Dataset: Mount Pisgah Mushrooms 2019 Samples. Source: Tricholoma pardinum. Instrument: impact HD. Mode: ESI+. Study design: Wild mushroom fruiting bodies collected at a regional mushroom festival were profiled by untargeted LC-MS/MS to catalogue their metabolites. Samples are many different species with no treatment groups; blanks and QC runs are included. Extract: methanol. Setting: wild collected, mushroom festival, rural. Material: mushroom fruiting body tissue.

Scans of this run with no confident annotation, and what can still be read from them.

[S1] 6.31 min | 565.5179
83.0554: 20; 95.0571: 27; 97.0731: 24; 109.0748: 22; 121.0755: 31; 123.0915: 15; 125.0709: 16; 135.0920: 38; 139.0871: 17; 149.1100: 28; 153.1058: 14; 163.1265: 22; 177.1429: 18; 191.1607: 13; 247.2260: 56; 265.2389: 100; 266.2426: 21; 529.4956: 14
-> Precursor loses 2 H2O to 529.4956. By mass alone: 139.0871 C7H11N2O+, 135.0920 C8H11N2+, 123.0915 C7H11N2+, 121.0755 C7H9N2+.

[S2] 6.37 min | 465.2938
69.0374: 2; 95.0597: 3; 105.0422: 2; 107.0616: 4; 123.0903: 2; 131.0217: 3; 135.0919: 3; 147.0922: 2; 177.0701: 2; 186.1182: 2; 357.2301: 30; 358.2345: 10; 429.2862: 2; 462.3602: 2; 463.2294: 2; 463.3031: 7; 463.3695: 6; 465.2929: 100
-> By mass alone: 135.0919 C8H11N2+, 95.0597 C5H7N2+.

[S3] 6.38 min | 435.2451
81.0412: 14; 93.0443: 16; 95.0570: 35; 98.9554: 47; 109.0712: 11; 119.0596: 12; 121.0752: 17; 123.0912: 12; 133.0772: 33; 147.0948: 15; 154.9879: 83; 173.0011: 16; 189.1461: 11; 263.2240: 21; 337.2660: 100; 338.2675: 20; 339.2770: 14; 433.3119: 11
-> Precursor loses H3PO4 to 337.2660. By mass alone: 123.0912 C7H11N2+, 121.0752 C7H9N2+, 119.0596 C7H7N2+, 93.0443 C5H5N2+.

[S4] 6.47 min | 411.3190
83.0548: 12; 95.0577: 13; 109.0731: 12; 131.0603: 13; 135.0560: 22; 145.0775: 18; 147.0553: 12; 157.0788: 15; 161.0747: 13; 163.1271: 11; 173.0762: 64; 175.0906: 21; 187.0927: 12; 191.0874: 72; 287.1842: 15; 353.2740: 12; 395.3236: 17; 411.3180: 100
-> By mass alone: 131.0603 C8H7N2+.

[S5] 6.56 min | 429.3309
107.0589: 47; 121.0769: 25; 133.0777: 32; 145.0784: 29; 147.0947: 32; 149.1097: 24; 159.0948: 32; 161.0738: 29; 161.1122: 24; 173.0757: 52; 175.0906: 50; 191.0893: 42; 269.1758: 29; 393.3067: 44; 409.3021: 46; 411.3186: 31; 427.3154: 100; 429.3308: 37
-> Precursor loses H2O to 411.3186.

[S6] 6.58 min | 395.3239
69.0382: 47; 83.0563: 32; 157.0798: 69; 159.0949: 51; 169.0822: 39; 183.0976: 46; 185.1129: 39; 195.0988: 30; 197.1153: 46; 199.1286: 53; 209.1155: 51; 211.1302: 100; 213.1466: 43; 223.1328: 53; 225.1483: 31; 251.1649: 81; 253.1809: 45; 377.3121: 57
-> Precursor loses H2O to 377.3121.

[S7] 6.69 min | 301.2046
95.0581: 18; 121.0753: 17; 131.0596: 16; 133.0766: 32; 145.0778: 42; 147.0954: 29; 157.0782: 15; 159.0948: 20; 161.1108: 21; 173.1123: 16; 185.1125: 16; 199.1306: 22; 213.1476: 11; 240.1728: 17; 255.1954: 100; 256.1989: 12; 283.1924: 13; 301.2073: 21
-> Precursor loses H2O to 283.1924.

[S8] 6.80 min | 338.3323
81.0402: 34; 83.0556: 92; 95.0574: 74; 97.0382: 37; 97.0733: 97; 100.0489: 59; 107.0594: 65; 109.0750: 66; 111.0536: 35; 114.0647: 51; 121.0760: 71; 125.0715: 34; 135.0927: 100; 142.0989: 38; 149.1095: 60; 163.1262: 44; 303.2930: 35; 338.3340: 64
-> By mass alone: 125.0715 C6H9N2O+, 121.0760 C7H9N2+.

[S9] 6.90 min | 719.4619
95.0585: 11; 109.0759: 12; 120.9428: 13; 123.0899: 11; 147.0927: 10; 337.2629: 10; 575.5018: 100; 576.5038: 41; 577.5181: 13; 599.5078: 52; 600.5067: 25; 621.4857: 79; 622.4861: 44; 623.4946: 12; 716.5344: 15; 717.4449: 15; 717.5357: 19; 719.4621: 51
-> Ion formula C39H69NaO8P+; adduct and structure open. This scan alone may not settle the call.

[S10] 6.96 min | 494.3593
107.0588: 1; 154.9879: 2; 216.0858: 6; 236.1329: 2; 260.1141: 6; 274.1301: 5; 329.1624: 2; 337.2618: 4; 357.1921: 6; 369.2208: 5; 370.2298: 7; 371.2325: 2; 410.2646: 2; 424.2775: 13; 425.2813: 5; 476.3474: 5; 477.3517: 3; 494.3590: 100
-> Precursor loses H2O to 476.3474.

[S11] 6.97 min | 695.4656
109.0758: 3; 135.0928: 5; 154.9885: 4; 175.1276: 5; 261.2082: 8; 263.2234: 5; 317.2384: 6; 337.2625: 4; 523.4506: 10; 541.4589: 14 [C36H61O3+ (C3H7O5P lost)]; 542.4609: 5; 575.5003: 4 [C37H67O4+ (C2HO4P lost)]; 597.4872: 100 [C39H65O4+ (H3PO4 lost)]; 598.4911: 43; 599.4968: 22; 600.5048: 6; 677.4516: 4; 695.4640: 18 [C39H68O8P+ precursor]
-> Best ion formula, uncertain: C39H68O8P+.

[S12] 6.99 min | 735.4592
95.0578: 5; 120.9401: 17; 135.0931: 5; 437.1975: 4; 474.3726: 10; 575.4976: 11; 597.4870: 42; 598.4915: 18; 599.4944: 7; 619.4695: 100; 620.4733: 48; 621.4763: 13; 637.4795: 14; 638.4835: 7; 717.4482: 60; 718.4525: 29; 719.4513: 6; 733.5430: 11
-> Best ion formula, uncertain: C39H69NaO9P+. This scan alone may not settle the call.

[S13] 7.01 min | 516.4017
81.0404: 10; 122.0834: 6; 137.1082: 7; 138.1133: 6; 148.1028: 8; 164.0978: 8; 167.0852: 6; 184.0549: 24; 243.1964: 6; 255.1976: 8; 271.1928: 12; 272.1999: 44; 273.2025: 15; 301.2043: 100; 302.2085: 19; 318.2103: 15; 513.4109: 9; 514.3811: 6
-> By mass alone: 137.1082 C8H13N2+.

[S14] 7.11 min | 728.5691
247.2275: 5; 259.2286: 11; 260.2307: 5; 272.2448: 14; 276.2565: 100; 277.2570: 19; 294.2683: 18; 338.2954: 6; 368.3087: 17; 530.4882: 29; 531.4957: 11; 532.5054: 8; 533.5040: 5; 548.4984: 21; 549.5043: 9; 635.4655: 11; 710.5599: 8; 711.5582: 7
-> Best ion formula, uncertain: C41H78NO9+. This scan alone may not settle the call. Much of the strong signal is not assigned to this ion.

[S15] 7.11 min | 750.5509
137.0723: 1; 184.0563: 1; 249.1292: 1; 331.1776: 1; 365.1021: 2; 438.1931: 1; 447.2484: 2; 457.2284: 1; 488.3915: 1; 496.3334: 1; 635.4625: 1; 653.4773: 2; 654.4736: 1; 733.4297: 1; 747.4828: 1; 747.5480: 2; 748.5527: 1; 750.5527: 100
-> Best ion formula, uncertain: C41H77NNaO9+. This scan alone may not settle the call.
